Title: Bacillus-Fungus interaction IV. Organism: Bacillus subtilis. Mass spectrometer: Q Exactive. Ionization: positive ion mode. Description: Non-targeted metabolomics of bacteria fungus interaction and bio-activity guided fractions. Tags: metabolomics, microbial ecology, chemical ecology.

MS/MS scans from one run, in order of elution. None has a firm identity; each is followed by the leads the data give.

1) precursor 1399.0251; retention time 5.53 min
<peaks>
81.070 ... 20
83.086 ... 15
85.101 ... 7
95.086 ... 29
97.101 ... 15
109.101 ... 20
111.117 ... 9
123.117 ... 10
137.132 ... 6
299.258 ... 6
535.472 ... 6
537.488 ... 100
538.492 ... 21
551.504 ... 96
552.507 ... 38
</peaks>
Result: Fragments with one fitting formula: 137.132 C10H17+, 123.117 C9H15+, 111.117 C8H15+, 109.101 C8H13+, 97.101 C7H13+, 95.086 C7H11+, 85.101 C6H13+, 83.086 C6H11+, 81.070 C6H9+.

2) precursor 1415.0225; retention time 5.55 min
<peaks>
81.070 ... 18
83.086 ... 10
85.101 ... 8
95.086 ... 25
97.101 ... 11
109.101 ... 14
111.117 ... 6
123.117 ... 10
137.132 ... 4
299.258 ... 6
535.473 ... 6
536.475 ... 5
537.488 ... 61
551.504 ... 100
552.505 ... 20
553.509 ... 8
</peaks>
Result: Fragments with one fitting formula: 123.117 C9H15+, 111.117 C8H15+, 109.101 C8H13+, 97.101 C7H13+, 95.086 C7H11+, 85.101 C6H13+, 83.086 C6H11+, 81.070 C6H9+.

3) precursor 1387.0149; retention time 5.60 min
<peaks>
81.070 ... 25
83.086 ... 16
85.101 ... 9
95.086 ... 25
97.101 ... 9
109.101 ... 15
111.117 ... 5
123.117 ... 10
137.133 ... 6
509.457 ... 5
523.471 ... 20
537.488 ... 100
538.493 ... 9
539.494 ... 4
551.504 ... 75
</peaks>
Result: Fragments with one fitting formula: 137.133 C10H17+, 123.117 C9H15+, 111.117 C8H15+, 109.101 C8H13+, 97.101 C7H13+, 95.086 C7H11+, 85.101 C6H13+, 83.086 C6H11+, 81.070 C6H9+.
